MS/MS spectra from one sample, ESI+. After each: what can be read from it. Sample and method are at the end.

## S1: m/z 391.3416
- tall (20-100%): 149.024, 89.060, 71.086 [C5H11+], 57.070 [C4H9+], 133.086, 195.123 [C8H19O5+], 85.101 [C6H13+]
- medium (5-20%): 167.034, 87.044 [C4H7O2+], 150.027, 151.097 [C6H15O4+], 177.112, 107.070 [C4H11O3+]
- short (0-5%): 175.097 [C8H15O4+], 90.063
Annotation: C22H47O5+; most likely C22H46O5 as [M+H]+. No structure assigned. RT 5.0 min.
Possible structures for C22H46O5 [M+H]+ (probability): 2-[2-[2-(2-tetradecoxyethoxy)ethoxy]ethoxy]ethanol, CCCCCCCCCCCCCCOCCOCCOCCOCCO 46% | none of these 54%

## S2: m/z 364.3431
- tall (20-100%): 89.060, 151.097 [C6H15O4+], 71.086 [C5H11+], 57.070 [C4H9+], 85.101 [C6H13+], 133.086
- medium (5-20%): 347.316 [C20H43O4+], 152.100, 107.070 [C4H11O3+]
- short (0-5%): 90.063
Annotation: [M+NH4]+ of C20H42O4; a weak lead is 2-[2-(2-tetradecoxyethoxy)ethoxy]ethanol, CCCCCCCCCCCCCCOCCOCCOCCO or something close to it. RT 5.0 min.
Possible structures for C20H42O4 [M+NH4]+ (probability): 2-[2-(2-tetradecoxyethoxy)ethoxy]ethanol, CCCCCCCCCCCCCCOCCOCCOCCO 70% | none of these 30%

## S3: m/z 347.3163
- tall (20-100%): 89.060, 71.086 [C5H11+], 57.070 [C4H9+], 151.097 [C6H15O4+], 85.101 [C6H13+]
- medium (5-20%): 133.086, 87.044 [C4H7O2+], 131.071 [C6H11O3+], 107.071 [C4H11O3+]
Annotation: [M+H]+ of C20H42O4; probably 2-[2-(2-tetradecoxyethoxy)ethoxy]ethanol, CCCCCCCCCCCCCCOCCOCCOCCO or a near isomer. Likely class: Organooxygen compounds. RT 5.0 min.
Possible structures for C20H42O4 [M+H]+ (probability): 2-[2-(2-tetradecoxyethoxy)ethoxy]ethanol, CCCCCCCCCCCCCCOCCOCCOCCO 71% | none of these 29%

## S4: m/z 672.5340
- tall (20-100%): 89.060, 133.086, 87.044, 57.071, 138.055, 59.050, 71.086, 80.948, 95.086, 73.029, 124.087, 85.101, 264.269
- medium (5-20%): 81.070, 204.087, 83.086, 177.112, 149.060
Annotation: Small ions: 95.086 C7H11+, 89.060 C4H9O2+, 87.044 C4H7O2+, 85.101 C6H13+, 83.086 C6H11+, 81.070 C6H9+, 73.029 C3H5O2+, 71.086 C5H11+, 59.050 C3H7O+, 57.071 C4H9+. Possible markers: 89.060 (polyethylene glycol unit). RT 5.1 min.

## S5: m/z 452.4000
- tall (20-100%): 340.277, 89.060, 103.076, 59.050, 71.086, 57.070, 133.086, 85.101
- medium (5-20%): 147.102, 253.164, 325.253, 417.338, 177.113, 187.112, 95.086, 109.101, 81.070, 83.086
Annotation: Small ions: 109.101 C8H13+, 95.086 C7H11+, 89.060 C4H9O2+, 85.101 C6H13+, 83.086 C6H11+, 81.070 C6H9+, 71.086 C5H11+, 59.050 C3H7O+, 57.070 C4H9+. Possible markers: 89.060 (polyethylene glycol unit). RT 5.2 min.

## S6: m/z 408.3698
- tall (20-100%): 103.076 [C5H11O2+], 59.050 [C3H7O+], 89.060, 209.139 [C9H21O5+], 57.070 [C4H9+], 71.086 [C5H11+], 85.101 [C6H13+], 133.086
- medium (5-20%): 184.074, 147.102 [C7H15O3+], 195.123 [C8H19O5+], 70.066, 391.344 [C22H47O5+], 367.190, 142.939, 95.086 [C7H11+], 69.070 [C5H9+], 97.101 [C7H13+]
Annotation: [M+NH4]+ of C22H46O5; a weak lead is 1-[2-[2-[2-(2-methoxyethoxy)ethoxy]ethoxy]ethoxy]tridecane, CCCCCCCCCCCCCOCCOCCOCCOCCOC or something close to it. RT 5.2 min.
Possible structures for C22H46O5 [M+NH4]+ (probability): 1-[2-[2-[2-(2-methoxyethoxy)ethoxy]ethoxy]ethoxy]tridecane, CCCCCCCCCCCCCOCCOCCOCCOCCOC 70% | 2-[2-[2-(2-tetradecoxyethoxy)ethoxy]ethoxy]ethanol, CCCCCCCCCCCCCCOCCOCCOCCOCCO 5% | none of these 25%

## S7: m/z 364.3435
- tall (20-100%): 103.076 [C5H11O2+], 165.113 [C7H17O4+], 59.050 [C3H7O+], 57.070 [C4H9+], 71.086 [C5H11+], 89.060, 85.101 [C6H13+]
- medium (5-20%): 133.086, 347.317 [C20H43O4+], 147.102 [C7H15O3+], 73.029 [C3H5O2+], 151.097 [C6H15O4+]
- short (0-5%): 348.320, 99.117 [C7H15+], 84.081, 104.079
Annotation: [M+NH4]+ of C20H42O4; a weak lead is 1-[2-[2-(2-methoxyethoxy)ethoxy]ethoxy]tridecane, CCCCCCCCCCCCCOCCOCCOCCOC or something close to it. RT 5.2 min.
Possible structures for C20H42O4 [M+NH4]+ (probability): 1-[2-[2-(2-methoxyethoxy)ethoxy]ethoxy]tridecane, CCCCCCCCCCCCCOCCOCCOCCOC 61% | 2-[2-(2-tetradecoxyethoxy)ethoxy]ethanol, CCCCCCCCCCCCCCOCCOCCOCCO 5% | none of these 34%

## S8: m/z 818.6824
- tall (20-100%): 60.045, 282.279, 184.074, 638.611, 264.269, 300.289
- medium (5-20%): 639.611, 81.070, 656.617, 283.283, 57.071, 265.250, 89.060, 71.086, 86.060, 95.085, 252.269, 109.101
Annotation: Small ions: 109.101 C8H13+, 95.085 C7H11+, 89.060 C4H9O2+, 86.060 C4H8NO+, 81.070 C6H9+, 71.086 C5H11+, 60.045 C2H6NO+, 57.071 C4H9+. RT 5.4 min.

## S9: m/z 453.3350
- tall (20-100%): 453.335 [precursor]
- medium (5-20%): 89.060, 95.085 [C7H11+], 57.070 [C4H9+], 109.101 [C8H13+], 81.070 [C6H9+], 93.070 [C7H9+], 83.086 [C6H11+]
- short (0-5%): 71.086 [C5H11+], 121.101 [C9H13+], 69.070 [C5H9+], 97.101 [C7H13+], 435.324 [C30H43O2+], 239.149, 85.101 [C6H13+], 107.086 [C8H11+], 163.133 [C8H19O3+], 395.371
Annotation: The ion is C30H45O3+. A better scan would help confirm this. RT 5.5 min.

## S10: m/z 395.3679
- tall (20-100%): 395.368 [precursor], 89.060, 71.086 [C5H11+], 195.123, 81.070 [C6H9+], 57.070 [C4H9+], 95.086 [C7H11+], 145.101 [C11H13+], 159.117 [C12H15+], 85.101 [C6H13+], 133.102 [C10H13+], 69.070 [C5H9+], 147.117 [C11H15+], 133.086, 83.086 [C6H11+], 109.101 [C8H13+], 123.117 [C9H15+], 173.133 [C13H17+]
Annotation: Ion formula probably C29H47+. RT 5.5 min.

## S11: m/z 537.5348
- tall (20-100%): 282.279 [C18H36NO+], 281.295 [C18H37N2+], 299.305 [C18H39N2O+]
- medium (5-20%): 283.282, 143.107 [C8H15O2+]
- short (0-5%): 300.308, 537.537 [precursor], 264.268 [C18H34N+]
Annotation: [M+H]+ of C34H68N2O2; a weak lead is N-[2-(hexadecanoylamino)ethyl]hexadecanamide, CCCCCCCCCCCCCCCC(=O)NCCNC(=O)CCCCCCCCCCCCCCC or something close to it. Likely class: Fatty Acyls. RT 5.7 min.
Possible structures for C34H68N2O2 [M+H]+ (probability): N-[2-(hexadecanoylamino)ethyl]hexadecanamide, CCCCCCCCCCCCCCCC(=O)NCCNC(=O)CCCCCCCCCCCCCCC 68% | none of these 32%

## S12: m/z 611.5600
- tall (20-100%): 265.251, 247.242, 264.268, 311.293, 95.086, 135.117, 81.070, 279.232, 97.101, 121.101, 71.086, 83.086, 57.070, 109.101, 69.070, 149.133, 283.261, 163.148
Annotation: Small ions: 163.148 C12H19+, 149.133 C11H17+, 135.117 C10H15+, 121.101 C9H13+, 109.101 C8H13+, 97.101 C7H13+, 95.086 C7H11+, 83.086 C6H11+, 81.070 C6H9+, 71.086 C5H11+, 69.070 C5H9+, 57.070 C4H9+. RT 5.7 min.

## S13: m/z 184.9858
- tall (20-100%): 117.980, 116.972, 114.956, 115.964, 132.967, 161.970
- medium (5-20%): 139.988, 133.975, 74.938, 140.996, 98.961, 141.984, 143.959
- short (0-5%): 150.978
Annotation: Likely inorganic or metal-containing ion. RT 5.8 min.

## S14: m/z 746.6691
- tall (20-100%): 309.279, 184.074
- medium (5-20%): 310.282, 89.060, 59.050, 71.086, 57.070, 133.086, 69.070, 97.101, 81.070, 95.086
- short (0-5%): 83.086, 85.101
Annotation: Small ions: 97.101 C7H13+, 95.086 C7H11+, 89.060 C4H9O2+, 81.070 C6H9+, 71.086 C5H11+, 69.070 C5H9+, 59.050 C3H7O+, 57.070 C4H9+. RT 5.8 min.

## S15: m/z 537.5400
- tall (20-100%): 282.278 [C18H36NO+], 281.295 [C18H37N2+], 299.305 [C18H39N2O+]
- medium (5-20%): 283.283, 537.535 [precursor]
- short (0-5%): 57.070 [C4H9+], 95.086 [C7H11+]
Annotation: [M+H]+ of C34H68N2O2; probably N-[2-(hexadecanoylamino)ethyl]hexadecanamide, CCCCCCCCCCCCCCCC(=O)NCCNC(=O)CCCCCCCCCCCCCCC or a near isomer. RT 5.8 min.
Possible structures for C34H68N2O2 [M+H]+ (probability): N-[2-(hexadecanoylamino)ethyl]hexadecanamide, CCCCCCCCCCCCCCCC(=O)NCCNC(=O)CCCCCCCCCCCCCCC 71% | none of these 29%

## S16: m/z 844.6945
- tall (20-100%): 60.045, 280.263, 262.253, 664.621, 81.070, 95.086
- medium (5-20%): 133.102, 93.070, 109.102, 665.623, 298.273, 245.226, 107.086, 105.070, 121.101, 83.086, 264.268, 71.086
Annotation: Small ions: 133.102 C10H13+, 121.101 C9H13+, 109.102 C8H13+, 107.086 C8H11+, 105.070 C8H9+, 95.086 C7H11+, 93.070 C7H9+, 83.086 C6H11+, 81.070 C6H9+, 71.086 C5H11+, 60.045 C2H6NO+. RT 5.8 min.

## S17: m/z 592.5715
- tall (20-100%): 262.253 [C18H32N+], 264.269 [C18H34N+], 310.311 [C20H40NO+]
- medium (5-20%): 236.238 [C16H30N+], 265.272, 234.222 [C16H28N+], 95.086 [C7H11+], 81.070 [C6H9+], 263.259, 280.264 [C18H34NO+], 282.280 [C18H36NO+], 82.066 [C5H8N+], 574.556 [C38H72NO2+], 250.254 [C17H32N+], 67.055 [C5H7+], 121.101 [C9H13+], 71.086 [C5H11+], 83.086 [C6H11+]
Annotation: Tentatively the lipid Cer 38:2;O2 (C38H73NO3, [M+H]+). RT 5.9 min.

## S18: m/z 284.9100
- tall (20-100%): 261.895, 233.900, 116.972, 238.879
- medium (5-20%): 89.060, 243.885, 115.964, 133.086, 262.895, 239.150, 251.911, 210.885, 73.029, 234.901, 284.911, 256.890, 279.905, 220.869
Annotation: Likely inorganic or metal-containing ion. RT 5.9 min.

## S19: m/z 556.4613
- tall (20-100%): 209.118 [C12H17O3+], 81.070 [C6H9+], 309.279 [C20H37O2+], 191.106 [C12H15O2+], 87.044 [C4H7O2+], 83.049 [C5H7O+], 99.044 [C5H7O2+], 167.107 [C10H15O2+], 101.060 [C5H9O2+], 57.071 [C4H9+], 71.086 [C5H11+], 93.070 [C7H9+], 127.076 [C7H11O2+], 163.112 [C11H15O+], 109.101 [C8H13+]
- medium (5-20%): 95.086 [C7H11+], 89.060, 69.070 [C5H9+]
Annotation: C32H62NO6+; most likely C32H58O6 as [M+NH4]+. No structure assigned. RT 5.9 min.

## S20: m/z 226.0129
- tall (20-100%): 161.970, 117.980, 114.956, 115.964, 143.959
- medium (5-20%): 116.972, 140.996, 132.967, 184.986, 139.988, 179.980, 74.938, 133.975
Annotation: Likely inorganic or metal-containing ion. RT 6.1 min.

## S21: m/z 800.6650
- tall (20-100%): 264.269 [C18H34N+]
- medium (5-20%): 59.050 [C3H7O+], 252.269 [C17H34N+], 265.271, 602.589 [C40H76NO2+], 282.279 [C18H36NO+], 95.086 [C7H11+]
- short (0-5%): 69.070 [C5H9+], 87.044 [C4H7O2+], 81.070 [C6H9+]
Annotation: Ion formula probably C46H90NO9+. RT 6.1 min.

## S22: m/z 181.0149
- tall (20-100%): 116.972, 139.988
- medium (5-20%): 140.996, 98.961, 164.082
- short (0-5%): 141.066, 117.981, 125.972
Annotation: Likely inorganic or metal-containing ion. RT 6.1 min.

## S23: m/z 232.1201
- tall (20-100%): 150.066 [C7H8N3O+], 232.120 [precursor], 83.061 [C4H7N2+], 148.087 [C8H10N3+]
- medium (5-20%): 107.061 [C6H7N2+], 167.962, 123.973, 151.071, 190.097 [C10H12N3O+]
- short (0-5%): 191.092 [C9H11N4O+], 149.071 [C8H9N2O+], 130.025
Annotation: C11H14N5O+; most likely C11H13N5O as [M+H]+. No structure assigned. RT 6.1 min.

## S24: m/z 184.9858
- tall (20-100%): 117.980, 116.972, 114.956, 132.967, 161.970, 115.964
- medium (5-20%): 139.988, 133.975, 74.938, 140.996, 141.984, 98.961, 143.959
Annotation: Likely inorganic or metal-containing ion. RT 6.1 min.

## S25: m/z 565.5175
- tall (20-100%): 265.253 [C18H33O+], 282.279, 83.086 [C6H11+], 95.086 [C7H11+], 81.070 [C6H9+], 247.242 [C18H31+], 69.070 [C5H9+], 97.101 [C7H13+], 135.117 [C10H15+], 57.070 [C4H9+], 310.310, 71.086 [C5H11+], 109.101 [C8H13+], 121.101 [C9H13+], 149.133 [C11H17+], 59.050 [C3H7O+], 67.055 [C5H7+], 85.101 [C6H13+]
Annotation: Ion formula probably C36H69O4+. RT 6.2 min.

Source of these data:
Organism or sample type: Homo sapiens
Instrument: Q Exactive
Sample: extract: ethanol-water (9:1); material: feces; time: day 14; method: C18 reverse phase, positive ESI, Q Exactive
